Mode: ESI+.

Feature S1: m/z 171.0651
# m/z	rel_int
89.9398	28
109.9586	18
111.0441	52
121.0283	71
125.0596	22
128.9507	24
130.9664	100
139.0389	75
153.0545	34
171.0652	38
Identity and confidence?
C8H11O4+; most likely C8H10O4 as [M+H]+. No structure assigned. It comes off at 3.8 min.
Peak assignments: m/z 111.0441 C6H7O2+ (C2H4O2 lost); m/z 121.0283 C7H5O2+ (CH6O2 lost); m/z 125.0596 C7H9O2+ (CH2O2 lost); m/z 139.0389 C7H7O3+ (CH4O lost); m/z 153.0545 C8H9O3+ (H2O lost); m/z 171.0652 C8H11O4+ precursor

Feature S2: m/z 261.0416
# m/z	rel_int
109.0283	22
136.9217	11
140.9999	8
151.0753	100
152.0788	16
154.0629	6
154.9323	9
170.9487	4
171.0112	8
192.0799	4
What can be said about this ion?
Tentative formulas, best first: C10H13O6S+ (score 0.47, explains 58%). Fragments with one fitting formula: 109.0283 C6H5O2+. It comes off at 4.2 min.

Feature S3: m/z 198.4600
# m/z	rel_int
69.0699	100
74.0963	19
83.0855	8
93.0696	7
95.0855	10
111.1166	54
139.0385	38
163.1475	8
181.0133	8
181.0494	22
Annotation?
No annotation. It comes off at 4.1 min.

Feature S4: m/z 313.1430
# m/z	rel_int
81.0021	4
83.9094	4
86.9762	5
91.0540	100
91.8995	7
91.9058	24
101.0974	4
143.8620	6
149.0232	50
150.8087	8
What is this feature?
[M+H]+ of C19H20O4; probably Benzyl butyl phthalate, CCCCOC(=O)c1ccccc1C(=O)OCc1ccccc1 or a near isomer. This scan alone may not settle the call. It comes off at 3.7 min.
Peak assignments: m/z 91.0540 C7H7+; m/z 149.0232 C8H5O3+
Candidates for C19H20O4 [M+H]+, with the chance of each: Benzyl butyl phthalate, CCCCOC(=O)c1ccccc1C(=O)OCc1ccccc1 80%; something else 20%

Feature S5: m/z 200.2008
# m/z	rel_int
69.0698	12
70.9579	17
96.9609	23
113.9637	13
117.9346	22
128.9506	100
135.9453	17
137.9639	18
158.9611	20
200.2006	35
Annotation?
Tentative composition C12H26NO+. This spectrum alone may not be enough to confirm it. Some main peaks are unassigned, so the spectrum may be mixed. It comes off at 4.1 min.

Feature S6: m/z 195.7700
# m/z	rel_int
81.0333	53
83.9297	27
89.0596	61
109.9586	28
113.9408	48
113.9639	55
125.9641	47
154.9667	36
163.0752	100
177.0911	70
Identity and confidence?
Unassigned. It comes off at 4.0 min.

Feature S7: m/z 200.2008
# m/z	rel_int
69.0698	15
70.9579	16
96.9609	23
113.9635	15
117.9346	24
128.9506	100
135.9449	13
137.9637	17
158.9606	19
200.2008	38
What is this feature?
Tentative composition C12H26NO+. This spectrum alone may not be enough to confirm it. Some main peaks are unassigned, so the spectrum may be mixed. It comes off at 4.9 min.

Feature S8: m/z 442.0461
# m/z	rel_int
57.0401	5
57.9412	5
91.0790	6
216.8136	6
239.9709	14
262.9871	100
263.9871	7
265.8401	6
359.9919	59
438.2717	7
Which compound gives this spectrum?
Likely inorganic or metal-containing ion. It comes off at 4.3 min.

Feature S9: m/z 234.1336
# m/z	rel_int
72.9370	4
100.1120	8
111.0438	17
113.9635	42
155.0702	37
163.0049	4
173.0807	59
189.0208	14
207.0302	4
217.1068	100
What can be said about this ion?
[M+NH4]+ of C10H16O5; best candidate, uncertain: Lactone G (AA-DEG), O=C1CCCCC(=O)OCCOCCO1. It comes off at 5.0 min.
Peak assignments: m/z 111.0438 C6H7O2+; m/z 155.0702 C8H11O3+ (C2H9NO2 lost); m/z 173.0807 C8H13O4+ (C2H7NO lost); m/z 217.1068 C10H17O5+ (NH3 lost)
Candidates for C10H16O5 [M+NH4]+, with the chance of each: Lactone G (AA-DEG), O=C1CCCCC(=O)OCCOCCO1 52%; something else 48%

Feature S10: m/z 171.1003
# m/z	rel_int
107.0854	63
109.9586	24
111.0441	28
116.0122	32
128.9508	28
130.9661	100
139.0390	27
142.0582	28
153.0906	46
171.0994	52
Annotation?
Neutral losses: H2O to 153.0906, CH2O2 + H2O to 107.0854. Fragments with one fitting formula: 111.0441 C6H7O2+, 107.0854 C8H11+. It comes off at 5.3 min.

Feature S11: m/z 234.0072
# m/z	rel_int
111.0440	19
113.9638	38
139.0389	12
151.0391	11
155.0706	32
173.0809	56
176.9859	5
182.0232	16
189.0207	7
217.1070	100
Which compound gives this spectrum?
Fragments with one fitting formula: 139.0389 C7H7O3+, 111.0440 C6H7O2+. It comes off at 4.5 min.

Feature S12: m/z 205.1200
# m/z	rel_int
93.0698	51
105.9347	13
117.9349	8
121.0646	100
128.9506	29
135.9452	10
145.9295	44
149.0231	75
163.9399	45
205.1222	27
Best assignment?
Fragments with one fitting formula: 93.0698 C7H9+. It comes off at 3.9 min.

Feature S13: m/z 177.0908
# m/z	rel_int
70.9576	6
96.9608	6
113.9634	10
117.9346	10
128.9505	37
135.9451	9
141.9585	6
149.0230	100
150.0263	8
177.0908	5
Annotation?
Tentative composition C11H13O2+. May be an in-source fragment. Some main peaks are unassigned, so the spectrum may be mixed. It comes off at 4.7 min.

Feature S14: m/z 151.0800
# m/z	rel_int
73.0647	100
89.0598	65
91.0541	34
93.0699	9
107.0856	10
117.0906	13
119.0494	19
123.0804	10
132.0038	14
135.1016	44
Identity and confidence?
Fragments with one fitting formula: 89.0598 C4H9O2+. Often a marker: 89.0598 (polyethylene glycol unit); isomers are possible. It comes off at 4.3 min.

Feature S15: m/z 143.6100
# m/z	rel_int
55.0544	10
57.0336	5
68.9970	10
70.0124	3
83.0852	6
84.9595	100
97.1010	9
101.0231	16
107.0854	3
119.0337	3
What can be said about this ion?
Unassigned. It comes off at 3.9 min.

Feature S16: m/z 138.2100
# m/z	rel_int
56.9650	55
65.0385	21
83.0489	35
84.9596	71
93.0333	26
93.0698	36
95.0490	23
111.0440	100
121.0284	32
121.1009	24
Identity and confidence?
Unknown. It comes off at 3.7 min.

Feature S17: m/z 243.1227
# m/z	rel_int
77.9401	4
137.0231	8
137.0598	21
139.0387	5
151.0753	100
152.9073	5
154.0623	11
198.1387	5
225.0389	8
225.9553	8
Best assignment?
Tentative composition C12H19O5+. It comes off at 4.5 min.
Peak assignments: m/z 137.0598 C8H9O2+; m/z 139.0387 C7H7O3+; m/z 151.0753 C9H11O2+ (C3H8O3 lost); m/z 154.0623 C8H10O3+•
Candidates for C12H18O5 [M+H]+, with the chance of each: COC(=O)CC1CCC(=O)C1=CC(OC)OC 14%; something else 86%

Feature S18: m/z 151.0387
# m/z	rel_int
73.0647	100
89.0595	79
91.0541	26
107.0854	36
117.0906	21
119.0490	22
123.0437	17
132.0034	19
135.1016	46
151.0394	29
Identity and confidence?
The ion is C8H7O3+. This ion alone may not settle the call. Some main peaks are unassigned, so the spectrum may be mixed. It comes off at 4.4 min.

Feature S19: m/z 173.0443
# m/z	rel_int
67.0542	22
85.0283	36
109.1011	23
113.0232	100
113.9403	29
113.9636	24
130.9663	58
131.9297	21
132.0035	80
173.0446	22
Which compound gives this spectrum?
Tentative composition C7H9O5+. This spectrum alone may not be enough to confirm it. Some main peaks are unassigned, so the spectrum may be mixed. It comes off at 3.6 min.

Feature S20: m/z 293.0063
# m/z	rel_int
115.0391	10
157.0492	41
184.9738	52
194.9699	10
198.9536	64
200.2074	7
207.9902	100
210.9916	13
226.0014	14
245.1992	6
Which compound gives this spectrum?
Tentative formulas, best first: C8H9N2O8S+ (score 0.13, explains 79%). Fragments with one fitting formula: 115.0391 C5H7O3+. It comes off at 4.7 min.

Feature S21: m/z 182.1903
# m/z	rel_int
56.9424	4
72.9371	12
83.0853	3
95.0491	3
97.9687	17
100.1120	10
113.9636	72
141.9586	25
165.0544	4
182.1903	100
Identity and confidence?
Tentative composition C12H24N+. This ion alone may not settle the call. Some main peaks are unassigned, so the spectrum may be mixed. It comes off at 4.0 min.

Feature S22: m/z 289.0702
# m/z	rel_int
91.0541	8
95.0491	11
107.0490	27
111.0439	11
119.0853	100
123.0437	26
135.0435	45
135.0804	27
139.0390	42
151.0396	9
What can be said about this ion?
C15H13O6+; most likely C15H12O6 as [M+H]+. No structure assigned. It comes off at 3.7 min.
Peak assignments: m/z 91.0541 C7H7+; m/z 95.0491 C6H7O+; m/z 107.0490 C7H7O+; m/z 111.0439 C6H7O2+; m/z 123.0437 C7H7O2+; m/z 135.0435 C8H7O2+; m/z 139.0390 C7H7O3+; m/z 151.0396 C8H7O3+
Candidates for C15H12O6 [M+H]+, with the chance of each: O=C1Oc2cc(O)cc(O)c2CC1c1ccc(O)c(O)c1 6%; 2-(3,4-dihydroxyphenyl)-2H-chromene-3,5,7-triol, OC1=Cc2c(O)cc(O)cc2OC1c1ccc(O)c(O)c1 5%; Oc1ccc2c(c1)OC1c3c(O)cc(O)cc3OC2C1O 4%; O=C1c2cc(O)cc(O)c2OCC1c1ccc(O)c(O)c1 3%; something else 82%

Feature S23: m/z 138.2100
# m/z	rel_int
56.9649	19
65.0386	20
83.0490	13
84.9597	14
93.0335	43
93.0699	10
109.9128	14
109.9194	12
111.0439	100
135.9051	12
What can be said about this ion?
Unknown. It comes off at 4.8 min.

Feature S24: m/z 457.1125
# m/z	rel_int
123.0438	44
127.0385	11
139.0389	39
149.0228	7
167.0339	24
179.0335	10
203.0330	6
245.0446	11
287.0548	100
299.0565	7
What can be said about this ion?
Tentative composition C23H21O10+. It comes off at 4.9 min.
Peak assignments: m/z 123.0438 C7H7O2+; m/z 127.0385 C6H7O3+; m/z 139.0389 C7H7O3+; m/z 149.0228 C8H5O3+; m/z 167.0339 C8H7O4+; m/z 179.0335 C9H7O4+; m/z 203.0330 C11H7O4+; m/z 245.0446 C13H9O5+; m/z 287.0548 C15H11O6+

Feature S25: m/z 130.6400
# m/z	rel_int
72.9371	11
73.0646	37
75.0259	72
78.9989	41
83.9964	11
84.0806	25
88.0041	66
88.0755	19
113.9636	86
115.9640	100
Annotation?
Unknown. It comes off at 4.7 min.

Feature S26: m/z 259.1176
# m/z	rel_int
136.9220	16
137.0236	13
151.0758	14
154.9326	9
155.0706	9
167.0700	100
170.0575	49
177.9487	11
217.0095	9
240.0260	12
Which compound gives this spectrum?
C12H19O6+; most likely C12H18O6 as [M+H]+. No structure assigned. Class: Benzene and substituted derivatives. This scan alone may not settle the call. It comes off at 4.5 min.
Peak assignments: m/z 137.0236 C7H5O3+; m/z 151.0758 C9H11O2+; m/z 155.0706 C8H11O3+; m/z 167.0700 C9H11O3+ (C3H8O3 lost); m/z 170.0575 C8H10O4+•
Candidates for C12H18O6 [M+H]+, with the chance of each: 3-[4-(hydroxymethyl)-2,6-dimethoxyphenoxy]propane-1,2-diol, COc1cc(CO)cc(OC)c1OCC(O)CO 30%; COc1cc(CO)cc(OC)c1OC(CO)CO (in silico) 6%; something else 64%

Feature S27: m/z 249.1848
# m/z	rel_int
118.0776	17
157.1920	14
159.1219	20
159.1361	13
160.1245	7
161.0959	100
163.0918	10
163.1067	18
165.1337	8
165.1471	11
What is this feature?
Tentative composition C16H25O2+. May be an in-source fragment. It comes off at 4.2 min.
Peak assignments: m/z 118.0776 C9H10+•; m/z 161.0959 C11H13O+ (C5H12O lost)

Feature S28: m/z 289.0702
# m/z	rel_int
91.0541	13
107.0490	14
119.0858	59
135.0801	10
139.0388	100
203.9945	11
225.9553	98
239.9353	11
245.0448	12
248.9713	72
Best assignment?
C15H13O6+; most likely C15H12O6 as [M+H]+. No structure assigned. It comes off at 4.5 min.

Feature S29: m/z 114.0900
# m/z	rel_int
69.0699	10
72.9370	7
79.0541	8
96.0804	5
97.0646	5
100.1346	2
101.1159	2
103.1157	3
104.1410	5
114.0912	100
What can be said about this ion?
C6H12NO+; most likely C6H11NO as [M+H]+. No structure assigned. It comes off at 4.3 min.
Peak assignments: m/z 69.0699 C5H9+ (CH3NO lost); m/z 79.0541 C6H7+ (H2O + NH3 lost); m/z 96.0804 C6H10N+ (H2O lost); m/z 97.0646 C6H9O+ (NH3 lost); m/z 114.0912 C6H12NO+ precursor
Candidates, with the chance of each: Caprolactam, OC1=NCCCCC1 as [M+H]+ 11%; Aminocaproic acid, NCCCCCC(=O)O as [M+H-H2O]+ 11%; Cyclohexanone oxime, ON=C1CCCCC1 as [M+H]+ 7%; something else 71%

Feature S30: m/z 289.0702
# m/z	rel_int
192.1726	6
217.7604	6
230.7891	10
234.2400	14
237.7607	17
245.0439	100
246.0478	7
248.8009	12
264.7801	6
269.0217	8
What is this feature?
Tentative composition C15H13O6+. It comes off at 4.8 min.
Peak assignments: m/z 245.0439 C13H9O5+ (C2H4O lost)
Candidates for C15H12O6 [M+H]+, with the chance of each: Methylswertianin, COc1cc(O)c2c(=O)c3c(O)c(OC)ccc3oc2c1 14%; something else 86%

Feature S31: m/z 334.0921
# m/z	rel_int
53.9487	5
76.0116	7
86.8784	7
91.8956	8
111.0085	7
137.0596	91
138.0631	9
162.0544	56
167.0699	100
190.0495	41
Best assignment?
Tentative composition C16H16NO7+. It comes off at 5.0 min.
Peak assignments: m/z 111.0085 C5H3O3+; m/z 137.0596 C8H9O2+; m/z 162.0544 C9H8NO2+; m/z 167.0699 C9H11O3+; m/z 190.0495 C10H8NO3+

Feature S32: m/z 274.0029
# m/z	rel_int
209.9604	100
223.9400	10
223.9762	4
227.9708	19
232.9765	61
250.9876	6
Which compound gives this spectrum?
Likely inorganic or metal-containing ion. It comes off at 5.3 min.

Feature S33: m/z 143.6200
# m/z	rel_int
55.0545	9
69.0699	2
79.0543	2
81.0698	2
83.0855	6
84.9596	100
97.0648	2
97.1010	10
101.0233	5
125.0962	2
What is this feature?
Not annotated. It comes off at 4.2 min.

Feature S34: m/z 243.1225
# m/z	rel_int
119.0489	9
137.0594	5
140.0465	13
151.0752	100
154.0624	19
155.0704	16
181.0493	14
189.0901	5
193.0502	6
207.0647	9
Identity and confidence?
Tentative composition C12H19O5+. It comes off at 4.2 min.
Peak assignments: m/z 119.0489 C8H7O+; m/z 137.0594 C8H9O2+; m/z 140.0465 C7H8O3+•; m/z 151.0752 C9H11O2+ (C3H8O3 lost); m/z 154.0624 C8H10O3+•; m/z 155.0704 C8H11O3+ (C4H8O2 lost); m/z 181.0493 C9H9O4+ (C3H10O lost); m/z 189.0901 C12H13O2+ (3 H2O lost)

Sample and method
The study covers: Bacteria, Fungi
Mass spectrometer: Q Exactive Plus
Run details: material: wood shavings extract; extract: 50% methanol soak; method: reverse phase LC-MS/MS, Q Exactive Plus
Study: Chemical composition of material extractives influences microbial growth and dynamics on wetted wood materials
